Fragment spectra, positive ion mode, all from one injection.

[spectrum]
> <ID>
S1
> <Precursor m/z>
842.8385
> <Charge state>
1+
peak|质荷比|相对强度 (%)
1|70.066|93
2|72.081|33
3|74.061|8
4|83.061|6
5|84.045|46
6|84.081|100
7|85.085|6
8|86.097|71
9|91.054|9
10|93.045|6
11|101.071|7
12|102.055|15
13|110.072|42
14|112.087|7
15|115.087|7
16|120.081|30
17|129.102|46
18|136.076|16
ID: Small ions: 120.081 C8H10N+, 115.087 C5H11N2O+, 112.087 C5H10N3+, 110.072 C5H8N3+, 102.055 C4H8NO2+, 101.071 C4H9N2O+, 93.045 C5H5N2+, 91.054 C7H7+, 86.097 C5H12N+, 84.081 C5H10N+, 84.045 C4H6NO+, 83.061 C4H7N2+, 74.061 C3H8NO+, 72.081 C4H10N+, 70.066 C4H8N+. Possible markers: 120.081 (phenylalanine immonium), 110.072 (histidine immonium), 86.097 (leucine or isoleucine immonium). Formula: undetermined. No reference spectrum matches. Retention time: 367 s.

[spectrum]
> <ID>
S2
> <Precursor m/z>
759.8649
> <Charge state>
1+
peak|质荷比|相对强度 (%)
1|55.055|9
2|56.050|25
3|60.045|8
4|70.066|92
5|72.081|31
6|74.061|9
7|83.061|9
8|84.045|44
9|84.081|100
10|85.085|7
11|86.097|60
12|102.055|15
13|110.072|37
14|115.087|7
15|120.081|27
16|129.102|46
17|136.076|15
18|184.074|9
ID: Small ions: 136.076 C8H10NO+, 120.081 C8H10N+, 115.087 C5H11N2O+, 110.072 C5H8N3+, 102.055 C4H8NO2+, 86.097 C5H12N+, 84.081 C5H10N+, 84.045 C4H6NO+, 83.061 C4H7N2+, 74.061 C3H8NO+, 72.081 C4H10N+, 70.066 C4H8N+, 60.045 C2H6NO+, 56.050 C3H6N+, 55.055 C4H7+. Possible markers: 136.076 (tyrosine immonium), 120.081 (phenylalanine immonium), 110.072 (histidine immonium). Formula: undetermined. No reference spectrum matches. Retention time: 367 s.

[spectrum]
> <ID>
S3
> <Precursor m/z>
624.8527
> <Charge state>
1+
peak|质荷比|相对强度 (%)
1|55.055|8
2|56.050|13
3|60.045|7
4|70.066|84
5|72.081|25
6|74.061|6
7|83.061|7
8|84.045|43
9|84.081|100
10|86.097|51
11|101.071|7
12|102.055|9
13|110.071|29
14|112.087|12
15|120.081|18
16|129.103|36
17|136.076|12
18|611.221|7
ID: Small ions: 129.103 C6H13N2O+, 120.081 C8H10N+, 112.087 C5H10N3+, 110.071 C5H8N3+, 102.055 C4H8NO2+, 101.071 C4H9N2O+, 86.097 C5H12N+, 84.081 C5H10N+, 84.045 C4H6NO+, 83.061 C4H7N2+, 74.061 C3H8NO+, 72.081 C4H10N+, 70.066 C4H8N+, 60.045 C2H6NO+, 56.050 C3H6N+, 55.055 C4H7+. Possible markers: 120.081 (phenylalanine immonium), 110.071 (histidine immonium), 86.097 (leucine or isoleucine immonium). Formula: undetermined. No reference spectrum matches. Retention time: 368 s.

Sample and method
Organism or sample type: Golden Syrian hamster
Instrument: Q Exactive Plus
Run details: treatment: no antibiotics; health: uninfected; method: C8 column, positive mode, Q Exactive Plus; material: gut
Dataset: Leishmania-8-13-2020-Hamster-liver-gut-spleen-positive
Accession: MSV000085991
